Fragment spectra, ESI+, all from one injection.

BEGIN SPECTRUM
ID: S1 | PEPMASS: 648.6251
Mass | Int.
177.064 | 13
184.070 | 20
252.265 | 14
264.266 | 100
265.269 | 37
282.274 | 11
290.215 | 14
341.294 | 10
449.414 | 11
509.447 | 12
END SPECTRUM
Likely the lipid Cer 42:2;O2 (C42H81NO3, [M+H]+). Elutes at 9.3 min.

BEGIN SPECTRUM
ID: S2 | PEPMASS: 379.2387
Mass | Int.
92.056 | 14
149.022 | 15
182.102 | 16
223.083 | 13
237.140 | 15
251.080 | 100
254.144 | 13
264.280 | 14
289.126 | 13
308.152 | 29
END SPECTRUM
Tentative composition C24H31N2O2+. Some main peaks are unassigned, so the spectrum may be mixed. Elutes at 9.6 min.

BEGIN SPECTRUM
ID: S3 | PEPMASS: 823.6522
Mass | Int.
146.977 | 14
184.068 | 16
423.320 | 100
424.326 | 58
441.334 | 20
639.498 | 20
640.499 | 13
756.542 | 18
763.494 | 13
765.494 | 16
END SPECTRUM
Tentative composition C54H88NaO4+. A better scan would help confirm this. Confidence 0.79. Elutes at 9.6 min.
Annotated peaks: m/z 423.320 C27H44NaO2+

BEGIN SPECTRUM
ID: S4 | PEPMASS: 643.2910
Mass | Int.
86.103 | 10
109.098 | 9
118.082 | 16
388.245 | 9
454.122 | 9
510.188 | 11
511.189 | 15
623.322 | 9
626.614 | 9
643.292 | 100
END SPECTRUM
The ion is C33H50NaO7P2+. Another ion of the same compound would help confirm this. Elutes at 9.7 min.

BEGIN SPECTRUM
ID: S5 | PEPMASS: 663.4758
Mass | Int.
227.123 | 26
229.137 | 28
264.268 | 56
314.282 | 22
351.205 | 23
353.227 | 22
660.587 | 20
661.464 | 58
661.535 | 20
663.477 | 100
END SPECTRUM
No confident formula. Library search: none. Elutes at 10.0 min.

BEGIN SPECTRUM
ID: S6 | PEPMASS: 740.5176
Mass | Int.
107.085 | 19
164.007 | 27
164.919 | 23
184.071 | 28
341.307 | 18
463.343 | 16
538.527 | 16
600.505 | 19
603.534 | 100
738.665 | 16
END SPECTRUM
Tentative composition C41H75NO8P+. A better scan would help confirm this. Elutes at 10.1 min.

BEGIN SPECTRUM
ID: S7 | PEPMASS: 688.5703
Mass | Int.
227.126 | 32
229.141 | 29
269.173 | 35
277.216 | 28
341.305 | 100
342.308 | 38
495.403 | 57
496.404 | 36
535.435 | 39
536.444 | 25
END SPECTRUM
No confident formula. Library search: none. Elutes at 10.1 min.

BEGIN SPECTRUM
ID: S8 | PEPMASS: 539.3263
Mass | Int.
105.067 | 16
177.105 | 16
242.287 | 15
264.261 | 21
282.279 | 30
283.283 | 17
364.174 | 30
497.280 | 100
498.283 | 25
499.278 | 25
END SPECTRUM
Tentative composition C31H49NaO4P+. Another ion of the same compound would help confirm this. Some main peaks are unassigned, so the spectrum may be mixed. Elutes at 10.4 min.

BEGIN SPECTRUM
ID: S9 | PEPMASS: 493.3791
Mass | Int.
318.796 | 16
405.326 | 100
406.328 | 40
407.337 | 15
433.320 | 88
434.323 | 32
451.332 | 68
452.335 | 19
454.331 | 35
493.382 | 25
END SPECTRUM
Neutral losses: C3H6 to 451.332. No confident formula. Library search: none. Elutes at 10.4 min.

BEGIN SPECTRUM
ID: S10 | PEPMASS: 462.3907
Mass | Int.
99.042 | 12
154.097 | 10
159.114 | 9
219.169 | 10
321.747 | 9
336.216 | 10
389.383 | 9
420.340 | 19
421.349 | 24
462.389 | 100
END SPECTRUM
The ion is C27H53NNaO3+. Another ion of the same compound would help confirm this. Elutes at 10.5 min.

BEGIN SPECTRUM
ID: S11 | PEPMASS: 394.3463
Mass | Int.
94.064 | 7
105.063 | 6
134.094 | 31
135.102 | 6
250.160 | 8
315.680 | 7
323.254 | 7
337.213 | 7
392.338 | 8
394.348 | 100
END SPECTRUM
The ion is C28H44N+. A better scan would help confirm this. Elutes at 10.6 min.

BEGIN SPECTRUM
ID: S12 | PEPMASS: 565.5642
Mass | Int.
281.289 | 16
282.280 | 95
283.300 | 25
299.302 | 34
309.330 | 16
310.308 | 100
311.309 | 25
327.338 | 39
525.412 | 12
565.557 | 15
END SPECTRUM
Tentative composition C36H73N2O2+. Confidence 0.57. Elutes at 10.7 min.
Annotated peaks: m/z 282.280 C18H36NO+; m/z 283.300 C19H39O+; m/z 299.302 C18H39N2O+; m/z 310.308 C20H40NO+; m/z 327.338 C20H43N2O+
Possible structures for C36H72N2O2 [M+H]+ (probability): N-[2-(hexadecanoylamino)ethyl]octadecanamide, CCCCCCCCCCCCCCCCCC(=O)NCCNC(=O)CCCCCCCCCCCCCCC 37%; N-[4-(hexadecanoylamino)butyl]hexadecanamide, CCCCCCCCCCCCCCCC(=O)NCCCCNC(=O)CCCCCCCCCCCCCCC 5%; something else 58%

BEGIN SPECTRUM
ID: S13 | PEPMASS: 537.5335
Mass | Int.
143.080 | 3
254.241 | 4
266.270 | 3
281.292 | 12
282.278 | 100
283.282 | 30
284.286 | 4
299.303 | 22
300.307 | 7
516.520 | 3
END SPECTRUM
Ion C34H69N2O2+, likely [M+H]+ of C34H68N2O2; structure open. A better scan would help confirm this. Confidence 0.72. Elutes at 10.7 min.
Annotated peaks: m/z 281.292 C18H37N2+; m/z 282.278 C18H36NO+; m/z 299.303 C18H39N2O+
Possible structures for C34H68N2O2 [M+H]+ (probability): N-[2-(hexadecanoylamino)ethyl]hexadecanamide, CCCCCCCCCCCCCCCC(=O)NCCNC(=O)CCCCCCCCCCCCCCC 22%; 2-hexyl-N-[2-(2-hexyldecanoylamino)ethyl]decanamide, CCCCCCCCC(CCCCCC)C(=O)NCCNC(=O)C(CCCCCC)CCCCCCCC 3%; something else 75%

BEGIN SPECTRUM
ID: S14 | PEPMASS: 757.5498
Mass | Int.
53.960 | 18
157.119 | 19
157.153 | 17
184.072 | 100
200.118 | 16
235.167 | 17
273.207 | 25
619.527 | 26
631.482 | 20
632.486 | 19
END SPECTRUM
Tentative composition C41H78N2O8P+. Elutes at 11.1 min.
Annotated peaks: m/z 235.167 C15H23O2+

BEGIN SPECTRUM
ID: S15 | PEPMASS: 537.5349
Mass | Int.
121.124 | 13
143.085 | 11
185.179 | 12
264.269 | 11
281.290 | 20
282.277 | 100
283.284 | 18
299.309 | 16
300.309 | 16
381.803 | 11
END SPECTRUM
Tentative composition C34H69N2O2+. Elutes at 11.1 min.

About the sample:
Study organism: Homo sapiens
MS platform: maXis
Preparation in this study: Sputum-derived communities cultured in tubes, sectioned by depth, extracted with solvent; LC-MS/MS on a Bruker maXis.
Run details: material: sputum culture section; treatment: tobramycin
Project: 3D WinCF Tubes
Tags: cystic fibrosis
